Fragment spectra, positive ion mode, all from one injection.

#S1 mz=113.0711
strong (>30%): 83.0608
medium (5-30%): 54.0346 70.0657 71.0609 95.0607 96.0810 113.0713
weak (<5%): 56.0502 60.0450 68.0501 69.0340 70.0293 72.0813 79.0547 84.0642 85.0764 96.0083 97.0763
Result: Ion C5H9N2O+, likely [M+H]+ of C5H8N2O; structure open. Estimated probability 0.77. Observed at 9.9 min.
Peaks: m/z 113.0713 C5H9N2O+ precursor; m/z 95.0607 C5H7N2+; m/z 85.0764 C4H9N2+; m/z 83.0608 C4H7N2+; m/z 71.0609 C3H7N2+; m/z 70.0657 C4H8N+; m/z 70.0293 C3H4NO+; m/z 69.0340 C4H5O+; m/z 54.0346 C3H4N+

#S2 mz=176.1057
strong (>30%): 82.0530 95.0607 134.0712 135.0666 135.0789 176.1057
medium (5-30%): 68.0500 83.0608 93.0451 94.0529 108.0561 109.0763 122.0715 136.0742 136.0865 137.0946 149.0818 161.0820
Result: Low-mass fragments fit 135.0666 C6H7N4+, 134.0712 C7H8N3+, 122.0715 C6H8N3+, 109.0763 C6H9N2+, 108.0561 C5H6N3+, 68.0500 C4H6N+. Observed at 9.9 min.

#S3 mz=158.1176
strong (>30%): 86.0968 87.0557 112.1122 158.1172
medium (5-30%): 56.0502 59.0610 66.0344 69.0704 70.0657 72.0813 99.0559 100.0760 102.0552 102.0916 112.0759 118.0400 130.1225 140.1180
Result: Ion C8H16NO2+, likely [M+H]+ of C8H15NO2; structure open. Estimated probability 0.83. Observed at 9.9 min.
Structure candidates for C8H15NO2 [M+H]+, most likely first: 2-(ethenylamino)-4-methylpentanoic acid, C=CNC(CC(C)C)C(=O)O (12%); 2-methyl-4-(2-methylpropyl)-1,3-oxazolidin-5-one, CC(C)CC1NC(C)OC1=O (4%); none of these (84%)
Peaks: m/z 158.1172 C8H16NO2+ precursor; m/z 130.1225 C7H16NO+; m/z 112.1122 C7H14N+; m/z 112.0759 C6H10NO+; m/z 102.0916 C5H12NO+; m/z 102.0552 C4H8NO2+; m/z 100.0760 C5H10NO+; m/z 86.0968 C5H12N+; m/z 72.0813 C4H10N+; m/z 70.0657 C4H8N+; m/z 69.0704 C5H9+; m/z 66.0344 C4H4N+; m/z 56.0502 C3H6N+

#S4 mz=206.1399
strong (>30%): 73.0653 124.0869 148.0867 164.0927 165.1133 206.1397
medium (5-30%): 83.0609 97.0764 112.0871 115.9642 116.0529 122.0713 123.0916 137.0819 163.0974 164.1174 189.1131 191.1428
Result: Best ion formula, uncertain: C10H16N5+. Estimated probability 0.80. Observed at 9.9 min.
Peaks: m/z 206.1397 C10H16N5+ precursor; m/z 189.1131 C10H13N4+; m/z 165.1133 C8H13N4+; m/z 164.0927 C7H10N5+; m/z 163.0974 C8H11N4+; m/z 148.0867 C8H10N3+; m/z 137.0819 C6H9N4+; m/z 124.0869 C6H10N3+; m/z 123.0916 C7H11N2+; m/z 122.0713 C6H8N3+; m/z 112.0871 C5H10N3+; m/z 97.0764 C5H9N2+; m/z 83.0609 C4H7N2+

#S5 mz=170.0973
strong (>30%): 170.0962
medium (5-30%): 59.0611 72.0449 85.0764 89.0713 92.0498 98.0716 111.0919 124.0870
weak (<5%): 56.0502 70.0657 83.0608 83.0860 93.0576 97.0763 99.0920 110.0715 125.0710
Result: Best ion formula, uncertain: C12H12N+. Observed at 9.9 min.

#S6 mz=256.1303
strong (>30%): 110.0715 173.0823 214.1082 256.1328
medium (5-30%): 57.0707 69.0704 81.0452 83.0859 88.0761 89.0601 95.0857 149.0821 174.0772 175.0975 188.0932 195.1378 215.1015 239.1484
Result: Low-mass fragments fit 173.0823 C9H9N4+, 149.0821 C7H9N4+, 110.0715 C5H8N3+, 95.0857 C7H11+, 89.0601 C4H9O2+, 88.0761 C4H10NO+, 83.0859 C6H11+, 81.0452 C4H5N2+, 69.0704 C5H9+. Observed at 9.9 min.

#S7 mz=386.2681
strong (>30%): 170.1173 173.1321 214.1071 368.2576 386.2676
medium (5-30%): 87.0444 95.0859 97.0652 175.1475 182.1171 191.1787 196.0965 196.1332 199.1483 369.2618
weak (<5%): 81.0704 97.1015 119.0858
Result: Ion C24H36NO3+, likely [M+H]+ of C24H35NO3; structure open. Observed at 9.9 min.

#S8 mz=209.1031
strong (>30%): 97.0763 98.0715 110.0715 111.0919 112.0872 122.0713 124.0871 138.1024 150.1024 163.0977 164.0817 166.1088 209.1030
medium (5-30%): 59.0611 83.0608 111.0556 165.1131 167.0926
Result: Best ion formula, uncertain: C9H13N4O2+. Estimated probability 0.78. Observed at 10.0 min.
Peaks: m/z 209.1030 C9H13N4O2+ precursor; m/z 167.0926 C7H11N4O+; m/z 165.1131 C8H13N4+; m/z 164.0817 C8H10N3O+; m/z 163.0977 C8H11N4+; m/z 150.1024 C8H12N3+; m/z 138.1024 C7H12N3+; m/z 124.0871 C6H10N3+; m/z 122.0713 C6H8N3+; m/z 112.0872 C5H10N3+; m/z 111.0919 C6H11N2+; m/z 111.0556 C5H7N2O+; m/z 110.0715 C5H8N3+; m/z 98.0715 C4H8N3+; m/z 97.0763 C5H9N2+; m/z 83.0608 C4H7N2+; m/z 59.0611 C2H7N2+

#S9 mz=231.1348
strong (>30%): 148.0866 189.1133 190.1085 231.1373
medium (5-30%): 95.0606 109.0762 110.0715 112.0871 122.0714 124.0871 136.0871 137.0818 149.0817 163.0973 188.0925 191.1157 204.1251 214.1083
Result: Mass differences fit NH3 to 214.1083, HCN to 204.1251. Low-mass fragments fit 148.0866 C8H10N3+, 136.0871 C7H10N3+, 124.0871 C6H10N3+, 122.0714 C6H8N3+, 112.0871 C5H10N3+, 110.0715 C5H8N3+, 109.0762 C6H9N2+, 95.0606 C5H7N2+. Ranked ion formulas (unconfirmed): C11H15N6+, score 0.33. Observed at 10.0 min.

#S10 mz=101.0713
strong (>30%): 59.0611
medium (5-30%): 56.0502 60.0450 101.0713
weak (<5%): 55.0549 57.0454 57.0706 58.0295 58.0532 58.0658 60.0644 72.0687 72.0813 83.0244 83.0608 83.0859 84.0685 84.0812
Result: Ion C4H9N2O+, likely [M+H]+ of C4H8N2O; structure open. Estimated probability 0.81. Observed at 10.0 min.
Peaks: m/z 101.0713 C4H9N2O+ precursor; m/z 60.0450 C2H6NO+; m/z 59.0611 C2H7N2+; m/z 58.0658 C3H8N+; m/z 56.0502 C3H6N+

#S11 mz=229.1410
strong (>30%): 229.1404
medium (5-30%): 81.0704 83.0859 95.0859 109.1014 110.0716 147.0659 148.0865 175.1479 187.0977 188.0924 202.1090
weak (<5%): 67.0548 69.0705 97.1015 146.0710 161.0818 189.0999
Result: Ion C10H22NaO4+, likely [M+Na]+ of C10H22O4; structure open. Another ion of the same compound would help confirm this. Estimated probability 0.86. Observed at 10.0 min.
Peaks: m/z 229.1404 C10H22NaO4+ precursor; m/z 109.1014 C8H13+; m/z 97.1015 C7H13+; m/z 95.0859 C7H11+; m/z 83.0859 C6H11+; m/z 81.0704 C6H9+; m/z 69.0705 C5H9+; m/z 67.0548 C5H7+

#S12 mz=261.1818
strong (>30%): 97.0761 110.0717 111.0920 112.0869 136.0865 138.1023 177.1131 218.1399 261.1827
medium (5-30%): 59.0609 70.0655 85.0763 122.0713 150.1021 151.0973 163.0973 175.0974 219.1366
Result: Mass differences fit C3H6 to 219.1366. Low-mass fragments fit 138.1023 C7H12N3+, 122.0713 C6H8N3+, 112.0869 C5H10N3+, 111.0920 C6H11N2+, 110.0717 C5H8N3+, 97.0761 C5H9N2+, 85.0763 C4H9N2+, 70.0655 C4H8N+, 59.0609 C2H7N2+. Observed at 10.0 min.

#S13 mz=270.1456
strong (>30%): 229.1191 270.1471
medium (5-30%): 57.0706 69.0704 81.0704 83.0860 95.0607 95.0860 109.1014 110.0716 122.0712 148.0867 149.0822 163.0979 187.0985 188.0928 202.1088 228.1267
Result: Low-mass fragments fit 163.0979 C8H11N4+, 149.0822 C7H9N4+, 148.0867 C8H10N3+, 122.0712 C6H8N3+, 110.0716 C5H8N3+, 109.1014 C8H13+, 95.0860 C7H11+, 95.0607 C5H7N2+, 83.0860 C6H11+, 81.0704 C6H9+, 69.0704 C5H9+, 57.0706 C4H9+. Observed at 10.0 min.

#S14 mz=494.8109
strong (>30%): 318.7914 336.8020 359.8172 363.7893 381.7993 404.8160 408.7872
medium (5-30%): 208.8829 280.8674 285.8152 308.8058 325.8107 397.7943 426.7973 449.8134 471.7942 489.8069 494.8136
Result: Reads as inorganic or metal-containing ion. Estimated probability 0.80. Observed at 10.0 min.

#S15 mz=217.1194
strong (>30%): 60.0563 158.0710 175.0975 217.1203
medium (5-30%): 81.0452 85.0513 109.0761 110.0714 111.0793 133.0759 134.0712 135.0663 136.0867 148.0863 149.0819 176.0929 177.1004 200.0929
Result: Best ion formula, uncertain: C10H13N6+. Estimated probability 0.81. Observed at 10.0 min.
Peaks: m/z 217.1203 C10H13N6+ precursor; m/z 200.0929 C10H10N5+; m/z 176.0929 C8H10N5+; m/z 175.0975 C9H11N4+; m/z 158.0710 C9H8N3+; m/z 149.0819 C7H9N4+; m/z 148.0863 C8H10N3+; m/z 136.0867 C7H10N3+; m/z 135.0663 C6H7N4+; m/z 134.0712 C7H8N3+; m/z 133.0759 C8H9N2+; m/z 110.0714 C5H8N3+; m/z 109.0761 C6H9N2+; m/z 81.0452 C4H5N2+

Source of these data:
Instrument: Q Exactive
Preparation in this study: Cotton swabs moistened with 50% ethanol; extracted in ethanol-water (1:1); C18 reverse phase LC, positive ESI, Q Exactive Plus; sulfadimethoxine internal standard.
Run type: standard
Method: C18 positive ESI Q Exactive Plus
Data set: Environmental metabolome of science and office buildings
Keywords: built environment
Accession: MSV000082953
